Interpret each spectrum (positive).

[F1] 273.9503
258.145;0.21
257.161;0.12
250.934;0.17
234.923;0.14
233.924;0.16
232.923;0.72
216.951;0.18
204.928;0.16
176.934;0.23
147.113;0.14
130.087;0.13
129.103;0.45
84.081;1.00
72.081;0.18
Reads as inorganic or metal-containing ion. This scan alone may not settle the call. It comes off at 13 s.

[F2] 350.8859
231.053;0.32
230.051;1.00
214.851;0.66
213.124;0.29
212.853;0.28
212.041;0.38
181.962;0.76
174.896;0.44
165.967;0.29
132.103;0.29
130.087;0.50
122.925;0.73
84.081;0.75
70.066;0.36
Reads as inorganic or metal-containing ion. This scan alone may not settle the call. It comes off at 15 s.

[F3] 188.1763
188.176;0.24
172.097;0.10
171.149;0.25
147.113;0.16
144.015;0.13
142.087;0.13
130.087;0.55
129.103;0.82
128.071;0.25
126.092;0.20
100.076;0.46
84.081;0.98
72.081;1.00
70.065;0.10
[M+H]+ of C9H21N3O; best candidate, uncertain: N1-Acetylspermidine, CC(=O)NCCCNCCCCN. It comes off at 15 s.
Possible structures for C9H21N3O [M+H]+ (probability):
  N1-Acetylspermidine, CC(=O)NCCCNCCCCN (0.65)
  N8-Acetylspermidine, CC(=O)NCCCCNCCCN (0.03)
  other (0.32)
Fragment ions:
  70.065 = C4H8N+
  72.081 = C4H10N+
  84.081 = C5H10N+
  100.076 = C5H10NO+ loss of C4H12N2
  129.103 = C6H13N2O+ loss of C3H9N
  171.149 = C9H19N2O+ loss of NH3
  188.176 = C9H22N3O+ precursor

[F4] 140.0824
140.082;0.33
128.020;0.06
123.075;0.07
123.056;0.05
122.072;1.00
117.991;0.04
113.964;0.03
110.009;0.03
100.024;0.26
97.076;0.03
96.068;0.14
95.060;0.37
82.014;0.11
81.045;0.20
[M+H]+ of C6H9N3O; best candidate, uncertain: 4-Amino-5-hydroxymethyl-2-methylpyrimidine, Cc1ncc(CO)c(=N)[nH]1. It comes off at 14 s.
Possible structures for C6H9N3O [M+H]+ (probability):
  4-Amino-5-hydroxymethyl-2-methylpyrimidine, Cc1ncc(CO)c(=N)[nH]1 (0.52)
  other (0.48)
Fragment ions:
  81.045 = C4H5N2+ loss of C2H5NO
  95.060 = C5H7N2+ loss of CH3NO
  122.072 = C6H8N3+ loss of H2O
  123.056 = C6H7N2O+ loss of NH3
  140.082 = C6H10N3O+ precursor

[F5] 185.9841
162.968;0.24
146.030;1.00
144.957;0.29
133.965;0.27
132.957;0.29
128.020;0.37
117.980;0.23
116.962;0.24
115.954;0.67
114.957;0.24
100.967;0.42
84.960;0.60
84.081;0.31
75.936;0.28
Reads as inorganic or metal-containing ion. It comes off at 13 s.

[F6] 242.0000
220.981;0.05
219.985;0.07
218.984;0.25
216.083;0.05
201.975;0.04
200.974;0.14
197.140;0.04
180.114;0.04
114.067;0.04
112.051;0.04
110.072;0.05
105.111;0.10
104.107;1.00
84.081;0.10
Reads as inorganic or metal-containing ion. This scan alone may not settle the call. It comes off at 15 s.

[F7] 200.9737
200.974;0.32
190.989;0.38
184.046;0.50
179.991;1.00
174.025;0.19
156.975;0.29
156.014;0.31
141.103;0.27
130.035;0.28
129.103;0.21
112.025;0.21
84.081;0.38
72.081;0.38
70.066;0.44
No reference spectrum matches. No confident formula. It comes off at 14 s.

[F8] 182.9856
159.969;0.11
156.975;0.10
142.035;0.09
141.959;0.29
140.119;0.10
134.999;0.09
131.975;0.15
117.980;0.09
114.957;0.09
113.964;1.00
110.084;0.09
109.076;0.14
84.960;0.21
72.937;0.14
Reads as inorganic or metal-containing ion. This scan alone may not settle the call. It comes off at 13 s.

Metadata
Source: Homo sapiens
Mass spectrometer: Q Exactive
Extract: methanol-water (1:1)
Material form: aqueous
Method: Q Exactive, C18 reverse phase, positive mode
Treatment: omnivore diet
Material: feces
Project: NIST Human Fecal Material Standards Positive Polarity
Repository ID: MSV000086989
